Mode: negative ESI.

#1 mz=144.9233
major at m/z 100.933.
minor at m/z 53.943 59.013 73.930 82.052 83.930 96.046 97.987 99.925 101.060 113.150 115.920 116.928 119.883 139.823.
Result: Likely inorganic or metal-containing ion. tR 8.1 min. Energy setting: 35.

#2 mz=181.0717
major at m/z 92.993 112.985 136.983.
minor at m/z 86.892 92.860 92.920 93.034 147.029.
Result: Tentative composition C6H13O6-. Some main peaks are unassigned, so the spectrum may be mixed. tR 8.2 min. Energy setting: 35.

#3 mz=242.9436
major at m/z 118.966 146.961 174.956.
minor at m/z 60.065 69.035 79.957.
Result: Likely inorganic or metal-containing ion. This scan alone may not settle the call. tR 8.2 min. Energy setting: 35.

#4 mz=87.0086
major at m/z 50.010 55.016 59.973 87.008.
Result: Composition C3H3O3-; not identified further. Possibly formed in the source. Some main peaks are unassigned, so the spectrum may be mixed. tR 8.2 min. Energy setting: 35.

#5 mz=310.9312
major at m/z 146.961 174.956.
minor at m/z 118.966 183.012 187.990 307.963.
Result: Likely inorganic or metal-containing ion. tR 8.2 min. Energy setting: 35.

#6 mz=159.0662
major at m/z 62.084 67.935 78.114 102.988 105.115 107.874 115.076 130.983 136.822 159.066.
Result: Tentative composition C7H11O4-. This scan alone may not settle the call. Some main peaks are unassigned, so the spectrum may be mixed. tR 8.2 min. Energy setting: 35.

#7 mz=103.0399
major at m/z 57.034 [C3H5O- loss of CH2O2] 59.014 [C2H3O2- loss of C2H4O] 70.945 90.950 91.113 103.040 [C4H7O3- (precursor)].
Result: Tentative composition C4H7O3-. The spectrum may be mixed. tR 8.2 min. Energy setting: 35.

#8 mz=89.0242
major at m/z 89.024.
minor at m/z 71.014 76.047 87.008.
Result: Tentative composition C3H5O3-. tR 8.2 min. Energy setting: 35.

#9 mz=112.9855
major at m/z 68.995 [CF3- loss of CO2].
minor at m/z 51.063 57.949 84.990 [CF3O- loss of CO] 100.976 112.985 [C2F3O2- (precursor)].
Result: Likely Trifluoroacetic acid, O=C(O)C(F)(F)F (C2HF3O2, [M-H]-). tR 8.2 min. Energy setting: 35.
Candidates for C2HF3O2 [M-H]-, with the chance of each: Trifluoroacetic acid, O=C(O)C(F)(F)F: 81%; not listed: 19%

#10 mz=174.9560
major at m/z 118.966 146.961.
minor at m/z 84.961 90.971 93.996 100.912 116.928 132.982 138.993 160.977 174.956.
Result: Likely calcium adduct ion: CaC3H3O6-. tR 8.2 min. Energy setting: 35.

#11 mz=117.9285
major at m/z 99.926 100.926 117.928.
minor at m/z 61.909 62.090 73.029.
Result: Likely inorganic or metal-containing ion. tR 8.2 min. Energy setting: 35.

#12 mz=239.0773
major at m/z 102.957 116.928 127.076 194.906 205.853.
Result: Tentative composition C8H15O8-. This scan alone may not settle the call. Some main peaks are unassigned, so the spectrum may be mixed. tR 8.2 min. Energy setting: 35.

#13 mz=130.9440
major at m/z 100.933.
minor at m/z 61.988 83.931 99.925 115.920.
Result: Likely inorganic or metal-containing ion. tR 8.2 min. Energy setting: 35.

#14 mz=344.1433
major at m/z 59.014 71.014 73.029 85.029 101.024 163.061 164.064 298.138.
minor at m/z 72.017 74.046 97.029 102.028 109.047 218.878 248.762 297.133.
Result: Composition C16H23O8-; not identified further. The selected precursor is its M+1 isotope peak. tR 8.2 min. Energy setting: 35.

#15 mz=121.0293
major at m/z 75.009 92.026 [C6H4O-•] 121.029 [C7H5O2- (precursor)].
minor at m/z 90.982.
Result: Tentative composition C7H5O2-. tR 8.2 min. Energy setting: 35.
Candidates for C7H6O2 [M-H]-, with the chance of each: 4-hydroxybenzaldehyde, O=Cc1ccc(O)cc1: 18%; not listed: 82%

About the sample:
Source: Homo sapiens
Mass spectrometer: Thermo Fusion Tribrid Orbitrap
Treatment: none (non-IBD control)
Clinical group: non-IBD control
Material: colon biopsy
Sample: factor: Control; sample source: Biopsy; chromatography: Reversed phase; ACQUITY UPLC CSH C18 (100 x 1 mm, 1.7 um)
Title: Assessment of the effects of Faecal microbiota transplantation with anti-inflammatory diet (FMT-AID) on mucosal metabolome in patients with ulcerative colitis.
